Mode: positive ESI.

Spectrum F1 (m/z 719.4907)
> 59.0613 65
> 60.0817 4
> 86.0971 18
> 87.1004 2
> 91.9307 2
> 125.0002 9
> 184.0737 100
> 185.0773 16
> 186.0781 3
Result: Fragments with one fitting formula: 86.0971 C5H12N+, 59.0613 C2H7N2+. Eluted at 762 s.

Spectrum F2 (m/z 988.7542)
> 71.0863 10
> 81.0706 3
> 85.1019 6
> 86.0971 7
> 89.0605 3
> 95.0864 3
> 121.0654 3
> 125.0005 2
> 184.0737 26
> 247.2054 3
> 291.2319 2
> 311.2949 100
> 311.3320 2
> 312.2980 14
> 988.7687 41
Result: Fragments with one fitting formula: 86.0971 C5H12N+, 85.1019 C6H13+, 71.0863 C5H11+. Eluted at 753 s.

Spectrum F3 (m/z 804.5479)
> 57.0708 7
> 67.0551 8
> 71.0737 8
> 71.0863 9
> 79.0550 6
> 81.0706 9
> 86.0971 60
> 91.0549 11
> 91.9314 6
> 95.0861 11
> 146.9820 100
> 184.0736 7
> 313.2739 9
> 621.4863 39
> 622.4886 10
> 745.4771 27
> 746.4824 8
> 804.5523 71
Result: A weak lead: PC 36:4, C44H80NO8P, [M+Na]+. (p = 0.59). Eluted at 745 s.
Fragment ions: m/z 57.0708 C4H9+; m/z 67.0551 C5H7+; m/z 71.0863 C5H11+; m/z 79.0550 C6H7+; m/z 81.0706 C6H9+; m/z 86.0971 C5H12N+; m/z 91.0549 C7H7+; m/z 95.0861 C7H11+; m/z 146.9820 C2H5NaO4P+; m/z 313.2739 C19H37O3+; m/z 745.4771 C41H71NaO8P+ loss of C3H9N; m/z 804.5523 precursor

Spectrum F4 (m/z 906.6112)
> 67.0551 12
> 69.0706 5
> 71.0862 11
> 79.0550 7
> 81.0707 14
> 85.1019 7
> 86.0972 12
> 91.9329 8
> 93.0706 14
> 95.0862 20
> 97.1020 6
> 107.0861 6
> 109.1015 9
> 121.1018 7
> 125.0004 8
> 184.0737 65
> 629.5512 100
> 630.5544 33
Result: Composition C47H89NO13P+; not identified further. Likely class: Glycerophospholipids. This scan alone may not settle the call. (p = 0.93). Eluted at 748 s.
Fragment ions: m/z 67.0551 C5H7+; m/z 69.0706 C5H9+; m/z 71.0862 C5H11+; m/z 79.0550 C6H7+; m/z 81.0707 C6H9+; m/z 85.1019 C6H13+; m/z 93.0706 C7H9+; m/z 95.0862 C7H11+; m/z 97.1020 C7H13+; m/z 107.0861 C8H11+; m/z 109.1015 C8H13+; m/z 121.1018 C9H13+; m/z 125.0004 C2H6O4P+; m/z 629.5512 C41H73O4+

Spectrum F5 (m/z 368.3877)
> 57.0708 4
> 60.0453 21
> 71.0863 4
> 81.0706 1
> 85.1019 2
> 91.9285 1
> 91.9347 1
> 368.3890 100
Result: [M+H]+ of C24H49NO; a weak lead is N-docosylacetamide, CCCCCCCCCCCCCCCCCCCCCCNC(C)=O or something close to it. (p = 0.55). Eluted at 757 s.
Ranked candidates for C24H49NO [M+H]+: N-docosylacetamide, CCCCCCCCCCCCCCCCCCCCCCNC(C)=O (55%); not listed (45%)
Fragment ions: m/z 57.0708 C4H9+; m/z 60.0453 C2H6NO+; m/z 71.0863 C5H11+; m/z 81.0706 C6H9+; m/z 85.1019 C6H13+; m/z 368.3890 precursor

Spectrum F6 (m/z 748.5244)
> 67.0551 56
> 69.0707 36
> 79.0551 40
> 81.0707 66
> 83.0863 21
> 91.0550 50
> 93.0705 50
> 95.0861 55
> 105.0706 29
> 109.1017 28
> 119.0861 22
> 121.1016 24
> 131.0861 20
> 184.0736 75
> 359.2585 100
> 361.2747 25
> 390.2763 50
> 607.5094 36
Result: Composition C43H75NO7P+; not identified further. Likely class: Glycerophospholipids. This scan alone may not settle the call. (p = 0.96). Eluted at 746 s.
Fragment ions: m/z 67.0551 C5H7+; m/z 69.0707 C5H9+; m/z 79.0551 C6H7+; m/z 81.0707 C6H9+; m/z 83.0863 C6H11+; m/z 91.0550 C7H7+; m/z 93.0705 C7H9+; m/z 95.0861 C7H11+; m/z 105.0706 C8H9+; m/z 109.1017 C8H13+; m/z 119.0861 C9H11+; m/z 121.1016 C9H13+; m/z 131.0861 C10H11+; m/z 359.2585 C23H35O3+; m/z 361.2747 C23H37O3+; m/z 390.2763 C20H41NO4P+

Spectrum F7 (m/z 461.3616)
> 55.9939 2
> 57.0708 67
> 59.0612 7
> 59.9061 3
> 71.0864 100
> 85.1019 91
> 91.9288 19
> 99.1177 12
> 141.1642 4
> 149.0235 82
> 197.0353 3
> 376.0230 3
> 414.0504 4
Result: [M+H]+ of C29H48O4; a weak lead is CC(C)CCCCCCCCOC(=O)c1ccccc1C(=O)OCCCCCCCC(C)C or something close to it. Likely class: Benzene and substituted derivatives. (p = 0.51). Eluted at 752 s.
Ranked candidates for C29H48O4 [M+H]+: CC(C)CCCCCCCCOC(=O)c1ccccc1C(=O)OCCCCCCCC(C)C (11%); 1-O-decyl 2-O-undecyl benzene-1,2-dicarboxylate, CCCCCCCCCCCOC(=O)c1ccccc1C(=O)OCCCCCCCCCC (8%); CC(C)CCCCCCCCCCOC(=O)c1ccccc1C(=O)OCCCCCC(C)C (5%); 1-O-decyl 2-O-(9-methyldecyl) benzene-1,2-dicarboxylate, CCCCCCCCCCOC(=O)c1ccccc1C(=O)OCCCCCCCCC(C)C (4%); 2-O-(8-methylnonyl) 1-O-undecyl benzene-1,2-dicarboxylate, CCCCCCCCCCCOC(=O)c1ccccc1C(=O)OCCCCCCCC(C)C (3%); not listed (69%)
Fragment ions: m/z 57.0708 C4H9+; m/z 71.0864 C5H11+; m/z 85.1019 C6H13+; m/z 99.1177 C7H15+; m/z 141.1642 C10H21+; m/z 149.0235 C8H5O3+

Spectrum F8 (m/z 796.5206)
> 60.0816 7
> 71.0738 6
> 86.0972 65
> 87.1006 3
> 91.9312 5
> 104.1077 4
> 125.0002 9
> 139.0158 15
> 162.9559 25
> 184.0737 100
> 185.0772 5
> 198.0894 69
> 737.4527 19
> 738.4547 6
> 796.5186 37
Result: Ion formula probably C42H80KNO8P+. This ion alone may not settle the call. (p = 0.53). Eluted at 747 s.
Fragment ions: m/z 60.0816 C3H10N+; m/z 86.0972 C5H12N+; m/z 162.9559 C2H5KO4P+; m/z 737.4527 C39H71KO8P+ loss of C3H9N

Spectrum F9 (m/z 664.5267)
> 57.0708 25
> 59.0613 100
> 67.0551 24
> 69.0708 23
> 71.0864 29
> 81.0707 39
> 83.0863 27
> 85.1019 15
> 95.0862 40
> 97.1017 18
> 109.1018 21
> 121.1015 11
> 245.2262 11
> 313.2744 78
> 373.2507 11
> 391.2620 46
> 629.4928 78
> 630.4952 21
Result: Ranked ion formulas (unconfirmed): C38H70N3O6+, score 0.13. Precursor loses H2O + NH3 to 629.4928. Fragments with one fitting formula: 121.1015 C9H13+, 109.1018 C8H13+, 97.1017 C7H13+, 95.0862 C7H11+, 85.1019 C6H13+, 83.0863 C6H11+, 81.0707 C6H9+, 71.0864 C5H11+, 69.0708 C5H9+, 67.0551 C5H7+, 59.0613 C2H7N2+, 57.0708 C4H9+. Eluted at 744 s.

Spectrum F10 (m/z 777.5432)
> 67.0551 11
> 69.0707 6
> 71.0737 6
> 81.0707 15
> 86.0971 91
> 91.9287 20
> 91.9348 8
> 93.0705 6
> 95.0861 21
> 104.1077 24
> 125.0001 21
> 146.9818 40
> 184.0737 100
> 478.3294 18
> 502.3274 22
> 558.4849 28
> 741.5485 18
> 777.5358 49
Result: Fragments with one fitting formula: 104.1077 C5H14NO+, 95.0861 C7H11+, 93.0705 C7H9+, 86.0971 C5H12N+, 81.0707 C6H9+, 69.0707 C5H9+, 67.0551 C5H7+. Eluted at 753 s.

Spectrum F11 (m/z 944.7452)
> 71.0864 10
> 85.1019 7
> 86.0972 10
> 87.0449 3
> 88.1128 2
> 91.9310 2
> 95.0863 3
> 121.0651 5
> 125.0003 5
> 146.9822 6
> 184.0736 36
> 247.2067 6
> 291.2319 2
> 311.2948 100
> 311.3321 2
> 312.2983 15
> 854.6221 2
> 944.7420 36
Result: Fragments with one fitting formula: 86.0972 C5H12N+, 85.1019 C6H13+, 71.0864 C5H11+. Eluted at 760 s.

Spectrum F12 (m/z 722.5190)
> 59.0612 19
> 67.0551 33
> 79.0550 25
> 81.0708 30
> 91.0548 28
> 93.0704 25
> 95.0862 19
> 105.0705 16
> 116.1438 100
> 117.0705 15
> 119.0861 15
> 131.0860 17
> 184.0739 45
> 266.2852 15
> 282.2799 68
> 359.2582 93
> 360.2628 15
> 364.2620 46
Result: Ion formula probably C41H73NO7P+. Likely class: Glycerophospholipids. This scan alone may not settle the call. (p = 0.90). Eluted at 745 s.
Fragment ions: m/z 67.0551 C5H7+; m/z 79.0550 C6H7+; m/z 81.0708 C6H9+; m/z 91.0548 C7H7+; m/z 93.0704 C7H9+; m/z 95.0862 C7H11+; m/z 105.0705 C8H9+; m/z 116.1438 C7H18N+; m/z 117.0705 C9H9+; m/z 119.0861 C9H11+; m/z 131.0860 C10H11+; m/z 266.2852 C18H36N+; m/z 282.2799 C18H36NO+; m/z 359.2582 C23H35O3+; m/z 364.2620 C18H39NO4P+

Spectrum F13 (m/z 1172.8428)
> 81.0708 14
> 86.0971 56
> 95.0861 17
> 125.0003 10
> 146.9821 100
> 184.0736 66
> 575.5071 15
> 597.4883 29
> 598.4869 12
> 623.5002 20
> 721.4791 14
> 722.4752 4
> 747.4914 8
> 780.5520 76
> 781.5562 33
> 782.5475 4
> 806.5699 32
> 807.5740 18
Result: Fragments with one fitting formula: 95.0861 C7H11+, 86.0971 C5H12N+, 81.0708 C6H9+. Eluted at 755 s.

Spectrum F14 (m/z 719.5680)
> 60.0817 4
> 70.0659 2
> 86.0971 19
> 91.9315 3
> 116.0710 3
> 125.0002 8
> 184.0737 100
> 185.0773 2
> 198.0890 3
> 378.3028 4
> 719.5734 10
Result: Likely formula C39H79N2O7P ([M+H]+, ion C39H80N2O7P+). (p = 0.85). Eluted at 745 s.
Fragment ions: m/z 86.0971 C5H12N+; m/z 125.0002 C2H6O4P+; m/z 378.3028 C23H40NO3+; m/z 719.5734 precursor

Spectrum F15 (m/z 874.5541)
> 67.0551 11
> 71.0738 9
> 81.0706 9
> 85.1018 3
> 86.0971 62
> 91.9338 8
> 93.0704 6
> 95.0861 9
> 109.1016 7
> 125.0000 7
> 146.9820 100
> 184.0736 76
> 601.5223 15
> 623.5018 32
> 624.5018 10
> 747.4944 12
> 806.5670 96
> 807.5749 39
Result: Fragments with one fitting formula: 109.1016 C8H13+, 95.0861 C7H11+, 93.0704 C7H9+, 86.0971 C5H12N+, 81.0706 C6H9+, 67.0551 C5H7+. Eluted at 762 s.

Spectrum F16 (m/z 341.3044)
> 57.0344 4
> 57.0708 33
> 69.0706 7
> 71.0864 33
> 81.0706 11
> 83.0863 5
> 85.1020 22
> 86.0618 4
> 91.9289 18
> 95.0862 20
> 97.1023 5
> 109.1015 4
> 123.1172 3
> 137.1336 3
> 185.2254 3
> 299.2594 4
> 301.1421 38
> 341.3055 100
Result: Ion formula probably C21H41O3+. (p = 0.79). Eluted at 758 s.
Fragment ions: m/z 57.0344 C3H5O+; m/z 57.0708 C4H9+; m/z 69.0706 C5H9+; m/z 71.0864 C5H11+; m/z 81.0706 C6H9+; m/z 83.0863 C6H11+; m/z 85.1020 C6H13+; m/z 95.0862 C7H11+; m/z 97.1023 C7H13+; m/z 109.1015 C8H13+; m/z 123.1172 C9H15+; m/z 137.1336 C10H17+; m/z 299.2594 C18H35O3+ loss of C3H6; m/z 341.3055 precursor

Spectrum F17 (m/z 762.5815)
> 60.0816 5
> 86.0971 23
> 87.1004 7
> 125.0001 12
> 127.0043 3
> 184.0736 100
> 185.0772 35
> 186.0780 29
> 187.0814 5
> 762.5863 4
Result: Fragments with one fitting formula: 86.0971 C5H12N+, 60.0816 C3H10N+. Eluted at 754 s.

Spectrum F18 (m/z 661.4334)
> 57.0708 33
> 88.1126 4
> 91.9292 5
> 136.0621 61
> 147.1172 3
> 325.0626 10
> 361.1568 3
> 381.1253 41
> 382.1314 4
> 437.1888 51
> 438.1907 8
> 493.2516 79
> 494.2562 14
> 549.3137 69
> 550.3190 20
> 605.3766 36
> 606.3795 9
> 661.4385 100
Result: Ion formula probably C42H62O4P+. (p = 0.63). Eluted at 761 s.
Ranked candidates for C42H61O4P [M+H]+: CC(C)(C)c1ccc(OP2(=O)Oc3c(cc(C(C)(C)C)cc3C(C)(C)C)-c3cc(C(C)(C)C)cc(C(C)(C)C)c3O2)c(C(C)(C)C)c1 (in silico) (15%); not listed (85%)
Fragment ions: m/z 57.0708 C4H9+; m/z 147.1172 C11H15+; m/z 325.0626 C18H14O4P+; m/z 361.1568 C20H26O4P+; m/z 381.1253 C22H22O4P+; m/z 437.1888 C26H30O4P+; m/z 493.2516 C30H38O4P+; m/z 549.3137 C34H46O4P+; m/z 605.3766 C38H54O4P+ loss of C4H8; m/z 661.4385 precursor

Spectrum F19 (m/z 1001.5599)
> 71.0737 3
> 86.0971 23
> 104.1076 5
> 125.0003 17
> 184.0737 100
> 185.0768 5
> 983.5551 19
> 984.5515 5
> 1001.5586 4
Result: Precursor loses H2O to 983.5551. Fragments with one fitting formula: 104.1076 C5H14NO+, 86.0971 C5H12N+. Eluted at 752 s.

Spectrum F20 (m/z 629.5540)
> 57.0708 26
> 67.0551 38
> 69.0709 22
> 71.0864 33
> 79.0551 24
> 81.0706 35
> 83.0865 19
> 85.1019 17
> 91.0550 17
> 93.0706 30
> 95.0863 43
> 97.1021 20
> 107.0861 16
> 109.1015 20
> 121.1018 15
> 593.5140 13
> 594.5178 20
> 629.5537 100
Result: Ion formula probably C37H74NO6+. The selected precursor is its M+1 isotope peak. (p = 0.60). Eluted at 749 s.

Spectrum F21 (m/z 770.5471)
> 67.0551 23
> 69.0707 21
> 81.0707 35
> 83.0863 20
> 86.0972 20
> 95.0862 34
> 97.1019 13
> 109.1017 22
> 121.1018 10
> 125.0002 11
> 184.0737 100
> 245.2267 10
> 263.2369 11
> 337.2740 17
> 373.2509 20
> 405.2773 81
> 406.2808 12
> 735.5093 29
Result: Precursor loses H2O + NH3 to 735.5093. Fragments with one fitting formula: 121.1018 C9H13+, 109.1017 C8H13+, 97.1019 C7H13+, 95.0862 C7H11+, 86.0972 C5H12N+, 83.0863 C6H11+, 81.0707 C6H9+, 69.0707 C5H9+, 67.0551 C5H7+. Eluted at 755 s.

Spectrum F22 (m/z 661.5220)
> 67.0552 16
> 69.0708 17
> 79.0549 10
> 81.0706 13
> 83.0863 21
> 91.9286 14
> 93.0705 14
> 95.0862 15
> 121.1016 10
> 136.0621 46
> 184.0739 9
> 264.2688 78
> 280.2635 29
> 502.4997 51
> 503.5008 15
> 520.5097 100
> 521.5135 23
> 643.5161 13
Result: Precursor loses H2O to 643.5161. Fragments with one fitting formula: 121.1016 C9H13+, 95.0862 C7H11+, 93.0705 C7H9+, 83.0863 C6H11+, 81.0706 C6H9+, 79.0549 C6H7+, 69.0708 C5H9+, 67.0552 C5H7+. Eluted at 744 s.

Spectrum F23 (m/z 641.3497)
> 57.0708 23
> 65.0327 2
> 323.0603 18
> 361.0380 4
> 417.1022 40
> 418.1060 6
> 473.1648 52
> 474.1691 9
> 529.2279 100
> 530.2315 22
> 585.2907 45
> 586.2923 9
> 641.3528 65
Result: Precursor loses C4H8 to 585.2907. Fragments with one fitting formula: 57.0708 C4H9+. Eluted at 747 s.

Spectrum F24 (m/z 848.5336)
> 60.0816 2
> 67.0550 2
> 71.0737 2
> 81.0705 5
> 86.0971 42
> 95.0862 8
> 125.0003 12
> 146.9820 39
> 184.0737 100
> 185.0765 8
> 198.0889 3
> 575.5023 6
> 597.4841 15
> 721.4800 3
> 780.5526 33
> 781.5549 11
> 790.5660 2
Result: Fragments with one fitting formula: 95.0862 C7H11+, 86.0971 C5H12N+, 81.0705 C6H9+. Eluted at 752 s.

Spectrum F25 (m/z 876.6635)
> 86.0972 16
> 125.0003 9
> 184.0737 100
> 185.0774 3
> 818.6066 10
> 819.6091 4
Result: A weak lead: PC 40:1;O2, C48H94NO10P, [M+H]+. This scan alone may not settle the call. (p = 0.67). Eluted at 756 s.
Fragment ions: m/z 86.0972 C5H12N+; m/z 125.0003 C2H6O4P+

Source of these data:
Organism or sample type: Homo sapiens
Mass spectrometer: Q-Exactive
Preparation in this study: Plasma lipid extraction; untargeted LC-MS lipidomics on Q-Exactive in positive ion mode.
Method: positive mode LC-MS, Q-Exactive
Clinical group: normal control
Material: plasma
Dataset: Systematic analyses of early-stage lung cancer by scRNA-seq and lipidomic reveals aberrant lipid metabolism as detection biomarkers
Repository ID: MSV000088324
